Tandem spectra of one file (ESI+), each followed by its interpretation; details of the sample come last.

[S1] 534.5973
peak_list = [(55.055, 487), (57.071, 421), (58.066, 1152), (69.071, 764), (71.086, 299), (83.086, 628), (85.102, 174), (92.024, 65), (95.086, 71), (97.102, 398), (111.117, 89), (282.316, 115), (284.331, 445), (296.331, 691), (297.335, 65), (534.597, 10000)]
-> By mass alone: 111.117 C8H15+, 97.102 C7H13+, 95.086 C7H11+, 92.024 C4H2N3+, 85.102 C6H13+, 83.086 C6H11+, 71.086 C5H11+, 69.071 C5H9+. Formula: undetermined. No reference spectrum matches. RT = 940 s

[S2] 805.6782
peak_list = [(60.082, 312), (86.097, 1497, "C5H12N+"), (125.000, 892, "C2H6O4P+"), (128.071, 2111, "C6H10NO2+"), (129.074, 423), (184.073, 10000, "C5H15NO4P+"), (185.077, 490), (505.323, 406), (506.325, 549), (805.677, 375, "C45H94N2O7P+ precursor")]
-> Tentative composition C45H94N2O7P+. RT = 940 s

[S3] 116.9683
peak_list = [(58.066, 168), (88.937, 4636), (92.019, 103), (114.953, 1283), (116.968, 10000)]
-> Reads as inorganic or metal-containing ion. RT = 940 s

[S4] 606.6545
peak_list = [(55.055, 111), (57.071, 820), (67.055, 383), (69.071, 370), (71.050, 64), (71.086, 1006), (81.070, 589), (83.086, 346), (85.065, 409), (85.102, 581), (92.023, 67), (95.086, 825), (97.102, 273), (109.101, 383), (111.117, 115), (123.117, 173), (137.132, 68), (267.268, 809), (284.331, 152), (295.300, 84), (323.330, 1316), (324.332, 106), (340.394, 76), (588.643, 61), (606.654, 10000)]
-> By mass alone: 137.132 C10H17+, 123.117 C9H15+, 111.117 C8H15+, 109.101 C8H13+, 97.102 C7H13+, 95.086 C7H11+, 85.102 C6H13+, 85.065 C5H9O+, 83.086 C6H11+, 81.070 C6H9+, 71.086 C5H11+, 69.071 C5H9+, 67.055 C5H7+. Formula: undetermined. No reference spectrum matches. RT = 941 s

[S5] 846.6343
peak_list = [(59.061, 6021), (69.071, 550, "C5H9+"), (70.066, 287), (71.074, 538), (71.086, 3191, "C5H11+"), (81.070, 526, "C6H9+"), (82.066, 284), (84.082, 262), (85.102, 2173, "C6H13+"), (86.097, 4854, "C5H12N+"), (92.021, 966), (93.070, 259), (95.086, 704, "C7H11+"), (109.101, 223), (128.071, 10000, "C6H10NO2+"), (141.066, 953), (146.982, 5918, "C2H5NaO4P+"), (184.073, 2283), (471.299, 1493), (489.308, 2705), (503.325, 941), (641.586, 232), (663.569, 1086), (664.593, 615), (769.586, 928), (787.575, 3325), (788.588, 838), (846.633, 6909, "C48H90NNaO7P+ precursor")]
-> Tentative composition C48H90NNaO7P+. RT = 942 s

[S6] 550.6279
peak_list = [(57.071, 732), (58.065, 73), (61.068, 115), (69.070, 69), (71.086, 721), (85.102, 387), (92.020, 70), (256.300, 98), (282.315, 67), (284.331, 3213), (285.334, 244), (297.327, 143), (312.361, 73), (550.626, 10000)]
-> By mass alone: 85.102 C6H13+, 71.086 C5H11+. Formula: undetermined. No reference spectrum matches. RT = 943 s

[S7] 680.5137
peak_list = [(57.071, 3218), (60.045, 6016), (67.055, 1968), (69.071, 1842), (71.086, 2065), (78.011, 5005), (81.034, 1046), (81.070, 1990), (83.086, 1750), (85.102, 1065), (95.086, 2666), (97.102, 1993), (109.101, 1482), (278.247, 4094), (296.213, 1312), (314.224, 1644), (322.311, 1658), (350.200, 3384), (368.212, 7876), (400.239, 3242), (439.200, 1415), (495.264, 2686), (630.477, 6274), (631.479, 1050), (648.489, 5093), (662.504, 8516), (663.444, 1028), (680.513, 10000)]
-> Neutral losses: H2O to 662.504, CH4O to 648.489. By mass alone: 109.101 C8H13+, 97.102 C7H13+, 95.086 C7H11+, 85.102 C6H13+, 83.086 C6H11+, 81.070 C6H9+, 81.034 C5H5O+, 71.086 C5H11+, 67.055 C5H7+. Formula: undetermined. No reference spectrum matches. RT = 943 s

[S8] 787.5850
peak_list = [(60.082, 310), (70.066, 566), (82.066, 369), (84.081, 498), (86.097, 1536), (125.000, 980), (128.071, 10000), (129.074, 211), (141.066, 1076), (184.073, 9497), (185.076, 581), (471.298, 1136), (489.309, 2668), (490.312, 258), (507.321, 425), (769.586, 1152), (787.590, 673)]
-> By mass alone: 128.071 C6H10NO2+, 86.097 C5H12N+, 70.066 C4H8N+. Formula: undetermined. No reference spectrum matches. RT = 944 s

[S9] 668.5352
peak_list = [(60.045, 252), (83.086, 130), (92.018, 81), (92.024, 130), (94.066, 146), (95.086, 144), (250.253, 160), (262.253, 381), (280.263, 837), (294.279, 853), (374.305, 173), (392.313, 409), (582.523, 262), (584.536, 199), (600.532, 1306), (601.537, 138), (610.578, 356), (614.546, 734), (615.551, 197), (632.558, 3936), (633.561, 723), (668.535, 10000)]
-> Reads as inorganic or metal-containing ion. This scan alone may not settle the call. RT = 946 s

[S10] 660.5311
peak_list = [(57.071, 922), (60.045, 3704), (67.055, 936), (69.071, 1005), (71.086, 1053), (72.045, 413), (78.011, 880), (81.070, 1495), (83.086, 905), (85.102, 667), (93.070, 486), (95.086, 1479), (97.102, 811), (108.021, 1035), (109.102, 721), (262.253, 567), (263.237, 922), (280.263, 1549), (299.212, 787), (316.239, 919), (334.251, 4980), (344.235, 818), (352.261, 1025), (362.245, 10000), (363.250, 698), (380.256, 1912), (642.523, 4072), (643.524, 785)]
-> Neutral losses: H2O to 642.523. Candidate ion formulas, none certain: C39H70N3O5+ 0.76. If right, neutral C39H69N3O5, [M+H]+. If C39H70N3O5+: peaks explained: 642.523 C39H68N3O4+, 380.256 C20H34N3O4+, 362.245 C20H32N3O3+, 352.261 C19H34N3O3+, 344.235 C20H30N3O2+, 334.251 C19H32N3O2+, 316.239 C19H30N3O+, 262.253 C18H32N+, 109.102 C8H13+, 97.102 C7H13+, 95.086 C7H11+, 93.070 C7H9+, 85.102 C6H13+, 83.086 C6H11+, 81.070 C6H9+, 72.045 C3H6NO+, 71.086 C5H11+, 69.071 C5H9+, 67.055 C5H7+, 60.045 C2H6NO+, 57.071 C4H9+. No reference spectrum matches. RT = 947 s

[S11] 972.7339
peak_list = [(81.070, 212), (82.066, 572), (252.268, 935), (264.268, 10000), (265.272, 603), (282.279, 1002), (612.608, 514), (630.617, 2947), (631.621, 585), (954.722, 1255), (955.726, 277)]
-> Ion formula C54H102NO13+; adduct and structure open. RT = 947 s

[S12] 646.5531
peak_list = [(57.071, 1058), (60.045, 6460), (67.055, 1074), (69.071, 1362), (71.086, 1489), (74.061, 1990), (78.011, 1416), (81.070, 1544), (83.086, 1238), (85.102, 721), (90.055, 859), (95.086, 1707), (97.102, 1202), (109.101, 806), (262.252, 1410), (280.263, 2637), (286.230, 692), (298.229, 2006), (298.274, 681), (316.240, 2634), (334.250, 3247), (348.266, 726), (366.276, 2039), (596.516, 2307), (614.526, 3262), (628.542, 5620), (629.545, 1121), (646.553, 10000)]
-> By mass alone: 109.101 C8H13+, 97.102 C7H13+, 95.086 C7H11+, 90.055 C3H8NO2+, 85.102 C6H13+, 83.086 C6H11+, 81.070 C6H9+, 74.061 C3H8NO+, 71.086 C5H11+, 69.071 C5H9+, 67.055 C5H7+. Formula: undetermined. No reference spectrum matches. RT = 948 s

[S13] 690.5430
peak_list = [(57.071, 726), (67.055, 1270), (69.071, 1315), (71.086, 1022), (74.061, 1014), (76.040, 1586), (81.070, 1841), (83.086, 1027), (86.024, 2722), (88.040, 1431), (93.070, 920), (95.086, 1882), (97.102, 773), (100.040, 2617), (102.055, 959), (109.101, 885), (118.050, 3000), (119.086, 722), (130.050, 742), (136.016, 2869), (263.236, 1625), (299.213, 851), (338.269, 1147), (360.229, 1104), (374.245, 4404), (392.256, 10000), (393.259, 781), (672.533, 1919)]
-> By mass alone: 130.050 C5H8NO3+, 119.086 C9H11+, 118.050 C4H8NO3+, 109.101 C8H13+, 102.055 C4H8NO2+, 100.040 C4H6NO2+, 97.102 C7H13+, 95.086 C7H11+, 93.070 C7H9+, 88.040 C3H6NO2+, 86.024 C3H4NO2+, 83.086 C6H11+, 81.070 C6H9+, 76.040 C2H6NO2+, 74.061 C3H8NO+, 71.086 C5H11+, 69.071 C5H9+, 67.055 C5H7+. Formula: undetermined. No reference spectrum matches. RT = 948 s

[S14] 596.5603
peak_list = [(55.055, 181), (57.071, 482, "C4H9+"), (60.045, 1461, "C2H6NO+"), (67.055, 365, "C5H7+"), (68.050, 490, "C4H6N+"), (69.071, 407, "C5H9+"), (71.086, 337, "C5H11+"), (81.071, 536, "C6H9+"), (83.086, 352, "C6H11+"), (85.102, 116), (94.065, 591, "C6H8N+"), (95.086, 516, "C7H11+"), (98.061, 113), (109.101, 195, "C8H13+"), (116.071, 233, "C5H10NO2+"), (212.237, 396), (238.252, 164), (242.247, 837), (250.253, 1823), (262.252, 877), (280.263, 2737), (281.267, 204), (298.274, 4719, "C18H36NO2+"), (298.307, 240), (299.279, 423), (316.284, 2250), (317.288, 229), (596.561, 10000, "C37H74NO4+ precursor")]
-> Tentative composition C37H74NO4+. RT = 949 s

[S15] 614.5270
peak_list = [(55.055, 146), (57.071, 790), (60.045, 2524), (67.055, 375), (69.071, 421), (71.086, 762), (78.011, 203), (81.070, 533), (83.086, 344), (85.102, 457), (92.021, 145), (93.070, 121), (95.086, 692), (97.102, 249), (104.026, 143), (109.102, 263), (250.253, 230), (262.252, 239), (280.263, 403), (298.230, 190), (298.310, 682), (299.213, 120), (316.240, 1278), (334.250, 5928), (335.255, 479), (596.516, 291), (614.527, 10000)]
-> By mass alone: 95.086 C7H11+, 85.102 C6H13+, 83.086 C6H11+, 81.070 C6H9+, 71.086 C5H11+, 69.071 C5H9+, 67.055 C5H7+. Formula: undetermined. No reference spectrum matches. RT = 950 s

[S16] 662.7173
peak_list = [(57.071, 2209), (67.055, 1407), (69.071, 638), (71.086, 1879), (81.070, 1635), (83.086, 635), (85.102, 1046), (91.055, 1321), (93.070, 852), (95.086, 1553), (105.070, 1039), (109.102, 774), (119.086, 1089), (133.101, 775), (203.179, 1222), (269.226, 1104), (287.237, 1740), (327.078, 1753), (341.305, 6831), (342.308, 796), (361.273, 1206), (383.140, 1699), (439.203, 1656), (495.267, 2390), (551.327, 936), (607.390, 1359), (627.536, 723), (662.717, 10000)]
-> By mass alone: 133.101 C10H13+, 119.086 C9H11+, 109.102 C8H13+, 105.070 C8H9+, 95.086 C7H11+, 93.070 C7H9+, 91.055 C7H7+, 85.102 C6H13+, 83.086 C6H11+, 81.070 C6H9+, 71.086 C5H11+, 69.071 C5H9+, 67.055 C5H7+. Formula: undetermined. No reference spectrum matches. RT = 953 s

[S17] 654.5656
peak_list = [(57.071, 2556, "C4H9+"), (67.055, 3840, "C5H7+"), (69.071, 2419, "C5H9+"), (71.086, 3430, "C5H11+"), (76.040, 3682, "C2H6NO2+"), (81.070, 4414, "C6H9+"), (83.086, 2013, "C6H11+"), (86.024, 3372, "C3H4NO2+"), (88.040, 1798, "C3H6NO2+"), (93.070, 1799, "C7H9+"), (95.050, 2335, "C6H7O+"), (95.086, 5557, "C7H11+"), (100.040, 2267, "C4H6NO2+"), (109.101, 2267, "C8H13+"), (114.055, 1801, "C5H8NO2+"), (118.050, 3496, "C4H8NO3+"), (130.050, 10000, "C5H8NO3+"), (262.252, 2876), (263.237, 8286, "C18H31O+"), (281.243, 1458), (306.242, 2482), (338.268, 5981), (342.263, 5205), (356.279, 8901), (618.540, 2937), (622.541, 5239, "C38H72NO5+"), (636.552, 2971), (654.572, 3281, "C39H76NO6+ precursor")]
-> Tentative composition C39H76NO6+. RT = 954 s

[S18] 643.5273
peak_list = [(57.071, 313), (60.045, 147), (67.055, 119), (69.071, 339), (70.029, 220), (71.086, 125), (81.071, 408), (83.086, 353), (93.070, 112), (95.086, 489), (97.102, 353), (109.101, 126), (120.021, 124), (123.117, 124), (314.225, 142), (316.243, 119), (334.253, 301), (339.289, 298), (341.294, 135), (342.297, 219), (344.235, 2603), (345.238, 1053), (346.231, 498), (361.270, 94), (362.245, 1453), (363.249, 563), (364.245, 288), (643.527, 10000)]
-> Tentative composition C39H72NaO5+. RT = 959 s

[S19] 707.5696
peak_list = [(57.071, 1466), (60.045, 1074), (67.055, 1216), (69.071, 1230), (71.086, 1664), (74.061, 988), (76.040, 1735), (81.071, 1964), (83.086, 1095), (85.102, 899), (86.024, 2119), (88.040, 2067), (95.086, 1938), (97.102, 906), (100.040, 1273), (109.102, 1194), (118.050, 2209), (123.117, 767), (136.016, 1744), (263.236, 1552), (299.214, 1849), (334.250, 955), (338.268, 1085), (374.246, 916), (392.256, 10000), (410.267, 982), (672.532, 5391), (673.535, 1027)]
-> By mass alone: 123.117 C9H15+, 118.050 C4H8NO3+, 109.102 C8H13+, 100.040 C4H6NO2+, 97.102 C7H13+, 95.086 C7H11+, 88.040 C3H6NO2+, 86.024 C3H4NO2+, 85.102 C6H13+, 83.086 C6H11+, 81.071 C6H9+, 76.040 C2H6NO2+, 74.061 C3H8NO+, 71.086 C5H11+, 67.055 C5H7+. Candidate ion formulas, none certain: C40H75N4O6+ 0.09. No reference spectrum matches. RT = 959 s

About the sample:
Organism or sample type: Homo sapiens
Mass spectrometer: Q-Exactive MS
Study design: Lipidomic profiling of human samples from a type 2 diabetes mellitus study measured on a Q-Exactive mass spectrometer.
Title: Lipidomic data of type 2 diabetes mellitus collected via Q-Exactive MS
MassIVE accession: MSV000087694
